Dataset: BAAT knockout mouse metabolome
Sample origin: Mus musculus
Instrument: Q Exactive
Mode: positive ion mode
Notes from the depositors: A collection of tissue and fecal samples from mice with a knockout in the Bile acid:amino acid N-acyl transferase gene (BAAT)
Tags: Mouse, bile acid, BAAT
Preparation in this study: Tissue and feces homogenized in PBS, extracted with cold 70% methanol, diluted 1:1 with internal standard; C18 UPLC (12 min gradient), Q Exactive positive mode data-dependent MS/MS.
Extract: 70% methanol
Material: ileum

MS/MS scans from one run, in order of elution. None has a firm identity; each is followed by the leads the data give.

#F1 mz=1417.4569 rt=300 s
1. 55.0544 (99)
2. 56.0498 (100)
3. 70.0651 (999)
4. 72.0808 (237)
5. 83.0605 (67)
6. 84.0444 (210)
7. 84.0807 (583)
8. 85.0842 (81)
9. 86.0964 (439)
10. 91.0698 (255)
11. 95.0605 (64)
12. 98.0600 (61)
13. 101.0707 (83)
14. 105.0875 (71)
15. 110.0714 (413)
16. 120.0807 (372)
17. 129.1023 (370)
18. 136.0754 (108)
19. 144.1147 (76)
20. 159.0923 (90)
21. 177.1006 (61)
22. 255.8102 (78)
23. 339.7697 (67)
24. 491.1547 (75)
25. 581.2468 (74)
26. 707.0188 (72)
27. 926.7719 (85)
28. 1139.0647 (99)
By mass alone: 136.0754 C8H10NO+, 129.1023 C6H13N2O+, 120.0807 C8H10N+, 110.0714 C5H8N3+, 101.0707 C4H9N2O+, 98.0600 C5H8NO+, 95.0605 C5H7N2+, 86.0964 C5H12N+, 84.0807 C5H10N+, 84.0444 C4H6NO+, 83.0605 C4H7N2+, 72.0808 C4H10N+, 70.0651 C4H8N+, 56.0498 C3H6N+, 55.0544 C4H7+.

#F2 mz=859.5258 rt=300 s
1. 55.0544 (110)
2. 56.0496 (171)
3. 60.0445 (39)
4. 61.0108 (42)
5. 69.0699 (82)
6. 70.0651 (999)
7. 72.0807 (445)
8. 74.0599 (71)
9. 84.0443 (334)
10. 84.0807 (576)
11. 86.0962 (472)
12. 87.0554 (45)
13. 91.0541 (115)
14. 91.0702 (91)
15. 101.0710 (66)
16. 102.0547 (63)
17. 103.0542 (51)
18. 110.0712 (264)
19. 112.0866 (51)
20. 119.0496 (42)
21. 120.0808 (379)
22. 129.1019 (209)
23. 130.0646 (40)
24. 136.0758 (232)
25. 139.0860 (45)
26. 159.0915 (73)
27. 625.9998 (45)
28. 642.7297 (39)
Tentative composition C41H72N8NaO10+. This ion alone may not settle the call. (p = 0.58).
Assigned peaks: 55.0544 C4H7+ | 56.0496 C3H6N+ | 69.0699 C5H9+ | 70.0651 C4H8N+ | 72.0807 C4H10N+ | 74.0599 C3H8NO+ | 84.0443 C4H6NO+ | 84.0807 C5H10N+ | 86.0962 C5H12N+ | 87.0554 C3H7N2O+ | 91.0541 C7H7+ | 101.0710 C4H9N2O+ | 102.0547 C4H8NO2+ | 103.0542 C8H7+ | 110.0712 C5H8N3+ | 112.0866 C5H10N3+ | 119.0496 C8H7O+ | 120.0808 C8H10N+ | 129.1019 C6H13N2O+ | 136.0758 C8H10NO+ | 139.0860 C7H11N2O+ | 159.0915 C10H11N2+

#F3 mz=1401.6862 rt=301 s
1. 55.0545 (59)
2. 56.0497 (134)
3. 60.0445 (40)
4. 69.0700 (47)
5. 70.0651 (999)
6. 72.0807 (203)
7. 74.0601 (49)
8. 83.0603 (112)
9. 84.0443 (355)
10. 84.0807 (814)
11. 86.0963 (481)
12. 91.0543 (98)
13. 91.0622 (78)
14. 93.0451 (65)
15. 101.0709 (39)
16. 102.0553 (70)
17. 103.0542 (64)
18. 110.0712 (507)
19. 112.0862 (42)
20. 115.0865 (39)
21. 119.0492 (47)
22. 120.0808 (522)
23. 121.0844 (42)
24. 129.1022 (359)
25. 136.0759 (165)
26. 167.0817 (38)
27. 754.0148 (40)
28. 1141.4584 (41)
By mass alone: 136.0759 C8H10NO+, 129.1022 C6H13N2O+, 120.0808 C8H10N+, 110.0712 C5H8N3+, 103.0542 C8H7+, 102.0553 C4H8NO2+, 93.0451 C5H5N2+, 91.0543 C7H7+, 86.0963 C5H12N+, 84.0807 C5H10N+, 84.0443 C4H6NO+, 83.0603 C4H7N2+, 72.0807 C4H10N+, 70.0651 C4H8N+, 56.0497 C3H6N+, 55.0545 C4H7+.

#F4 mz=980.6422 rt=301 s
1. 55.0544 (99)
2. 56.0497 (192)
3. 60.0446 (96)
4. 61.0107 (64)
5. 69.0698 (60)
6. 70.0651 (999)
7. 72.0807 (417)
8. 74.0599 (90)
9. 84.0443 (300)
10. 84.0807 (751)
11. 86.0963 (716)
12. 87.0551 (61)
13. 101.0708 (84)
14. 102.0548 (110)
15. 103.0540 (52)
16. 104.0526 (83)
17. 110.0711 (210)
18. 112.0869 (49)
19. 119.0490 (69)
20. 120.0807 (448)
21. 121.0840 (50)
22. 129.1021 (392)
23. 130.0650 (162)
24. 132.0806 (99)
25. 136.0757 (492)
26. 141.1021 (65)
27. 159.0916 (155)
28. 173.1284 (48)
Ion C52H90N3O14+, likely [2M+NH4]+ of C26H43NO7; structure open. This ion alone may not settle the call. (p = 0.75).
Assigned peaks: 55.0544 C4H7+ | 56.0497 C3H6N+ | 60.0446 C2H6NO+ | 69.0698 C5H9+ | 70.0651 C4H8N+ | 72.0807 C4H10N+ | 74.0599 C3H8NO+ | 84.0443 C4H6NO+ | 84.0807 C5H10N+ | 86.0963 C5H12N+ | 87.0551 C3H7N2O+ | 101.0708 C4H9N2O+ | 102.0548 C4H8NO2+ | 103.0540 C8H7+ | 110.0711 C5H8N3+ | 112.0869 C5H10N3+ | 119.0490 C8H7O+ | 120.0807 C8H10N+ | 129.1021 C6H13N2O+ | 130.0650 C9H8N+ | 132.0806 C9H10N+ | 136.0757 C8H10NO+ | 141.1021 C7H13N2O+ | 159.0916 C10H11N2+ | 173.1284 C8H17N2O2+

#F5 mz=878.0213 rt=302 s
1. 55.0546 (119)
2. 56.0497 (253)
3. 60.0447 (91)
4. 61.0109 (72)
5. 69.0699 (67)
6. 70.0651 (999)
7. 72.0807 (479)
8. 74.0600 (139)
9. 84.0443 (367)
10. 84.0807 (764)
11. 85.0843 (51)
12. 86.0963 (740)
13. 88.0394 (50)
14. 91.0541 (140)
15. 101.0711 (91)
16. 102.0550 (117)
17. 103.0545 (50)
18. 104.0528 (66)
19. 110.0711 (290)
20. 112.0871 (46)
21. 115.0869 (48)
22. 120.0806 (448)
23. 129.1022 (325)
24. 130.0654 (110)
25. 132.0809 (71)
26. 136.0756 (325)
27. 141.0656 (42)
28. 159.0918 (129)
By mass alone: 159.0918 C10H11N2+, 136.0756 C8H10NO+, 132.0809 C9H10N+, 130.0654 C9H8N+, 129.1022 C6H13N2O+, 120.0806 C8H10N+, 110.0711 C5H8N3+, 102.0550 C4H8NO2+, 101.0711 C4H9N2O+, 91.0541 C7H7+, 86.0963 C5H12N+, 84.0807 C5H10N+, 84.0443 C4H6NO+, 74.0600 C3H8NO+, 72.0807 C4H10N+, 70.0651 C4H8N+, 69.0699 C5H9+, 60.0447 C2H6NO+, 56.0497 C3H6N+, 55.0546 C4H7+.

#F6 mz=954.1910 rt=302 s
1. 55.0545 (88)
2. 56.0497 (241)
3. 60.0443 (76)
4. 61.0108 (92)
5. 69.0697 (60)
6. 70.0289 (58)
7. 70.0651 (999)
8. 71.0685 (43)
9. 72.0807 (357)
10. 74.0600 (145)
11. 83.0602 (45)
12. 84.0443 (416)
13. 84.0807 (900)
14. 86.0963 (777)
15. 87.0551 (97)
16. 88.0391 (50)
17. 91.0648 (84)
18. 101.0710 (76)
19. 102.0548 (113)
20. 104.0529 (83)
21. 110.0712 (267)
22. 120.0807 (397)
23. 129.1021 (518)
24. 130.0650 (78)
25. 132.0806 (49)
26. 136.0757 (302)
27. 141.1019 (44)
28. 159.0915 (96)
By mass alone: 159.0915 C10H11N2+, 136.0757 C8H10NO+, 130.0650 C9H8N+, 129.1021 C6H13N2O+, 120.0807 C8H10N+, 110.0712 C5H8N3+, 102.0548 C4H8NO2+, 101.0710 C4H9N2O+, 88.0391 C3H6NO2+, 87.0551 C3H7N2O+, 86.0963 C5H12N+, 84.0807 C5H10N+, 84.0443 C4H6NO+, 74.0600 C3H8NO+, 72.0807 C4H10N+, 70.0651 C4H8N+, 70.0289 C3H4NO+, 69.0697 C5H9+, 60.0443 C2H6NO+, 56.0497 C3H6N+, 55.0545 C4H7+.

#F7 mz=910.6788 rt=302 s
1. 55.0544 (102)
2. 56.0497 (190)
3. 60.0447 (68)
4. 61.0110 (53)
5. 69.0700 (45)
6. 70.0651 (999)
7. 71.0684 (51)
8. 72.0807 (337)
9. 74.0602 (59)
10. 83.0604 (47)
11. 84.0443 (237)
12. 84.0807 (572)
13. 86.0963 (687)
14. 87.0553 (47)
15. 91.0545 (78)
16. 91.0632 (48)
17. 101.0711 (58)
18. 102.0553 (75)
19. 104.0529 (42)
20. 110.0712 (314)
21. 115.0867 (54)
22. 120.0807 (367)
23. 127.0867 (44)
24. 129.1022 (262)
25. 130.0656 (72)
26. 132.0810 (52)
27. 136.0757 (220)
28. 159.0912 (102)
By mass alone: 159.0912 C10H11N2+, 136.0757 C8H10NO+, 132.0810 C9H10N+, 130.0656 C9H8N+, 129.1022 C6H13N2O+, 120.0807 C8H10N+, 115.0867 C5H11N2O+, 110.0712 C5H8N3+, 102.0553 C4H8NO2+, 101.0711 C4H9N2O+, 91.0545 C7H7+, 86.0963 C5H12N+, 84.0807 C5H10N+, 84.0443 C4H6NO+, 74.0602 C3H8NO+, 72.0807 C4H10N+, 70.0651 C4H8N+, 60.0447 C2H6NO+, 56.0497 C3H6N+, 55.0544 C4H7+.

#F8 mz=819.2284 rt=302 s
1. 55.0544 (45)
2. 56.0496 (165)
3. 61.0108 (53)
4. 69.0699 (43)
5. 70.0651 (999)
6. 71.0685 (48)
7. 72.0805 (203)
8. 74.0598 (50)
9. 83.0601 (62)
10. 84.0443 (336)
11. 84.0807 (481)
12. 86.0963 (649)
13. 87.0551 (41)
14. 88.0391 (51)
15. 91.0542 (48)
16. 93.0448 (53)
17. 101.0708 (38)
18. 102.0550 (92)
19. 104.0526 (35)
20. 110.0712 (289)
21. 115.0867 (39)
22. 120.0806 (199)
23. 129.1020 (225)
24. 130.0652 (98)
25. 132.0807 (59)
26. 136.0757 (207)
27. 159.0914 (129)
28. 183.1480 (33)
By mass alone: 159.0914 C10H11N2+, 136.0757 C8H10NO+, 132.0807 C9H10N+, 130.0652 C9H8N+, 129.1020 C6H13N2O+, 120.0806 C8H10N+, 110.0712 C5H8N3+, 102.0550 C4H8NO2+, 93.0448 C5H5N2+, 88.0391 C3H6NO2+, 86.0963 C5H12N+, 84.0807 C5H10N+, 84.0443 C4H6NO+, 83.0601 C4H7N2+, 72.0805 C4H10N+, 70.0651 C4H8N+, 56.0496 C3H6N+.

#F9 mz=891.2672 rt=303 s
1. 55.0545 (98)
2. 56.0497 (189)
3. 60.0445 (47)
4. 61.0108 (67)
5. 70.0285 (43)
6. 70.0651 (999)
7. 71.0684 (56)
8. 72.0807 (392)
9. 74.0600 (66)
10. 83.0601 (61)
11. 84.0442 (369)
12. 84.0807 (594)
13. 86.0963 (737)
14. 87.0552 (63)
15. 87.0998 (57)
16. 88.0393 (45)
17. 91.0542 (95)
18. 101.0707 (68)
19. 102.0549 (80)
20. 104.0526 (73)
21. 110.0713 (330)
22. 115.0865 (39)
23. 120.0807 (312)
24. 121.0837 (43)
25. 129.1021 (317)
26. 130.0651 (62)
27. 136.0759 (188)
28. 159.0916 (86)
By mass alone: 159.0916 C10H11N2+, 136.0759 C8H10NO+, 130.0651 C9H8N+, 129.1021 C6H13N2O+, 120.0807 C8H10N+, 110.0713 C5H8N3+, 102.0549 C4H8NO2+, 101.0707 C4H9N2O+, 91.0542 C7H7+, 87.0552 C3H7N2O+, 86.0963 C5H12N+, 84.0807 C5H10N+, 84.0442 C4H6NO+, 83.0601 C4H7N2+, 74.0600 C3H8NO+, 72.0807 C4H10N+, 70.0651 C4H8N+, 56.0497 C3H6N+, 55.0545 C4H7+.

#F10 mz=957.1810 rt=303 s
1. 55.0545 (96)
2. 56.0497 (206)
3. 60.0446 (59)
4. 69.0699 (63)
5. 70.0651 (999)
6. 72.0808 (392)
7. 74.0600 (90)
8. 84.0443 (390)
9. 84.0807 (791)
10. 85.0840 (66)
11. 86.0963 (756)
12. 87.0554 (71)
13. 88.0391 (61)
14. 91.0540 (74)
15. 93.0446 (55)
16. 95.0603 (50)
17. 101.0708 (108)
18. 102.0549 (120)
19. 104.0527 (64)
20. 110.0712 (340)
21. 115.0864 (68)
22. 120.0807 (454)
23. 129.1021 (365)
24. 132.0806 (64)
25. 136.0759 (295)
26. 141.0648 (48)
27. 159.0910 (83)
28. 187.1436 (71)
By mass alone: 159.0910 C10H11N2+, 136.0759 C8H10NO+, 132.0806 C9H10N+, 129.1021 C6H13N2O+, 120.0807 C8H10N+, 115.0864 C5H11N2O+, 110.0712 C5H8N3+, 102.0549 C4H8NO2+, 101.0708 C4H9N2O+, 93.0446 C5H5N2+, 91.0540 C7H7+, 88.0391 C3H6NO2+, 87.0554 C3H7N2O+, 86.0963 C5H12N+, 84.0807 C5H10N+, 84.0443 C4H6NO+, 74.0600 C3H8NO+, 72.0808 C4H10N+, 70.0651 C4H8N+, 69.0699 C5H9+, 60.0446 C2H6NO+, 56.0497 C3H6N+, 55.0545 C4H7+.

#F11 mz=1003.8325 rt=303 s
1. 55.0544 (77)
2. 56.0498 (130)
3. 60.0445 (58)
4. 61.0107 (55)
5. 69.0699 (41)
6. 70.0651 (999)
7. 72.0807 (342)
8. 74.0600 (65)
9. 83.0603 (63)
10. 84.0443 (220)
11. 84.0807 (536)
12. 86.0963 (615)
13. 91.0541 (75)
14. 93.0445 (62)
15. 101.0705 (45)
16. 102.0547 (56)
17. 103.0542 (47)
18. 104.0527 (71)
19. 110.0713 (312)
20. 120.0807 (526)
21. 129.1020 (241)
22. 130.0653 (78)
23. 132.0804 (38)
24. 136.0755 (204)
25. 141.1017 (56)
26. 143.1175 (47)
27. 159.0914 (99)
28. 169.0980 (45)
By mass alone: 159.0914 C10H11N2+, 136.0755 C8H10NO+, 130.0653 C9H8N+, 129.1020 C6H13N2O+, 120.0807 C8H10N+, 110.0713 C5H8N3+, 102.0547 C4H8NO2+, 93.0445 C5H5N2+, 91.0541 C7H7+, 86.0963 C5H12N+, 84.0807 C5H10N+, 84.0443 C4H6NO+, 83.0603 C4H7N2+, 74.0600 C3H8NO+, 72.0807 C4H10N+, 70.0651 C4H8N+, 60.0445 C2H6NO+, 56.0498 C3H6N+, 55.0544 C4H7+.

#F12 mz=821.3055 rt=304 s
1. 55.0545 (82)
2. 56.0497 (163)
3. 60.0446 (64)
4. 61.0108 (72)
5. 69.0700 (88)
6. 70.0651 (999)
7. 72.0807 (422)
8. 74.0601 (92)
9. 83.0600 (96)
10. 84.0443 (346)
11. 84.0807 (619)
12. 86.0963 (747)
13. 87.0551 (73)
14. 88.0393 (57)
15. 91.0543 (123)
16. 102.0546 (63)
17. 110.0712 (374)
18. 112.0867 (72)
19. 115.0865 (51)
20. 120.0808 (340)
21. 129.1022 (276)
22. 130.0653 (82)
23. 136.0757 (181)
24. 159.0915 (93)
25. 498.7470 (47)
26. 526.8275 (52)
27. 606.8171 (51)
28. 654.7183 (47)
By mass alone: 159.0915 C10H11N2+, 136.0757 C8H10NO+, 130.0653 C9H8N+, 129.1022 C6H13N2O+, 120.0808 C8H10N+, 115.0865 C5H11N2O+, 112.0867 C5H10N3+, 110.0712 C5H8N3+, 102.0546 C4H8NO2+, 91.0543 C7H7+, 88.0393 C3H6NO2+, 87.0551 C3H7N2O+, 86.0963 C5H12N+, 84.0807 C5H10N+, 84.0443 C4H6NO+, 83.0600 C4H7N2+, 74.0601 C3H8NO+, 72.0807 C4H10N+, 70.0651 C4H8N+, 69.0700 C5H9+, 60.0446 C2H6NO+, 56.0497 C3H6N+, 55.0545 C4H7+.

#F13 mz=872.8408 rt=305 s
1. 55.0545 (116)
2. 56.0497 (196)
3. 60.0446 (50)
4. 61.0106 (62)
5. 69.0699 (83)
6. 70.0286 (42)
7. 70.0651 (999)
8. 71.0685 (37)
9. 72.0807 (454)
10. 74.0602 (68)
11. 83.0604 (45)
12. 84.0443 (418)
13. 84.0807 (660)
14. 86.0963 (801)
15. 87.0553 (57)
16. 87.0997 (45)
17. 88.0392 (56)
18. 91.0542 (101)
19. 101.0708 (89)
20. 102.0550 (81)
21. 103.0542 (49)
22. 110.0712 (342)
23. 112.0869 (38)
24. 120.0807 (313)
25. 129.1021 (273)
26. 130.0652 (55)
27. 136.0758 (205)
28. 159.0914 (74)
By mass alone: 159.0914 C10H11N2+, 136.0758 C8H10NO+, 130.0652 C9H8N+, 129.1021 C6H13N2O+, 120.0807 C8H10N+, 110.0712 C5H8N3+, 102.0550 C4H8NO2+, 101.0708 C4H9N2O+, 91.0542 C7H7+, 88.0392 C3H6NO2+, 87.0553 C3H7N2O+, 86.0963 C5H12N+, 84.0807 C5H10N+, 84.0443 C4H6NO+, 74.0602 C3H8NO+, 72.0807 C4H10N+, 70.0651 C4H8N+, 69.0699 C5H9+, 60.0446 C2H6NO+, 56.0497 C3H6N+, 55.0545 C4H7+.

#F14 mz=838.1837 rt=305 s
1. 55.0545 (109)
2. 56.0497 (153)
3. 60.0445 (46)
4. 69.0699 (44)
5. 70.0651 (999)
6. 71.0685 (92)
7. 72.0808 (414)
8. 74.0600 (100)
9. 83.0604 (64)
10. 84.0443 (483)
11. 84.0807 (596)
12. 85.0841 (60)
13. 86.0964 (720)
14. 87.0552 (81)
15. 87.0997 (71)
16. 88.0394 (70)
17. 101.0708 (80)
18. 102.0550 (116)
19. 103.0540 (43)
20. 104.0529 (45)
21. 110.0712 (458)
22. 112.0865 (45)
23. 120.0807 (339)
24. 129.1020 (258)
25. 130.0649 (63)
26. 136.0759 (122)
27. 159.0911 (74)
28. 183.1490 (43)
By mass alone: 159.0911 C10H11N2+, 136.0759 C8H10NO+, 130.0649 C9H8N+, 129.1020 C6H13N2O+, 120.0807 C8H10N+, 110.0712 C5H8N3+, 102.0550 C4H8NO2+, 101.0708 C4H9N2O+, 88.0394 C3H6NO2+, 87.0552 C3H7N2O+, 86.0964 C5H12N+, 84.0807 C5H10N+, 84.0443 C4H6NO+, 83.0604 C4H7N2+, 74.0600 C3H8NO+, 72.0808 C4H10N+, 70.0651 C4H8N+, 56.0497 C3H6N+, 55.0545 C4H7+.

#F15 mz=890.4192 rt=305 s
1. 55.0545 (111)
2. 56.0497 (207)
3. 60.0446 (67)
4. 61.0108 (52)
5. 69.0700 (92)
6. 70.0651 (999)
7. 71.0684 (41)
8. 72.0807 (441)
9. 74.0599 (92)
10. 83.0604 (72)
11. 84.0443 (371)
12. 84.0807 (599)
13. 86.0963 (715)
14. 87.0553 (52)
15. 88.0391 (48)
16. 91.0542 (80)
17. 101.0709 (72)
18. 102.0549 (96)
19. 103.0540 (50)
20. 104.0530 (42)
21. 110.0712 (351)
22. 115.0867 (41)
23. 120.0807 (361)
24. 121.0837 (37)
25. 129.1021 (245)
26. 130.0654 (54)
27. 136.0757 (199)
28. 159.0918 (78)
By mass alone: 159.0918 C10H11N2+, 136.0757 C8H10NO+, 130.0654 C9H8N+, 129.1021 C6H13N2O+, 120.0807 C8H10N+, 110.0712 C5H8N3+, 102.0549 C4H8NO2+, 101.0709 C4H9N2O+, 91.0542 C7H7+, 87.0553 C3H7N2O+, 86.0963 C5H12N+, 84.0807 C5H10N+, 84.0443 C4H6NO+, 83.0604 C4H7N2+, 74.0599 C3H8NO+, 72.0807 C4H10N+, 70.0651 C4H8N+, 69.0700 C5H9+, 60.0446 C2H6NO+, 56.0497 C3H6N+, 55.0545 C4H7+.
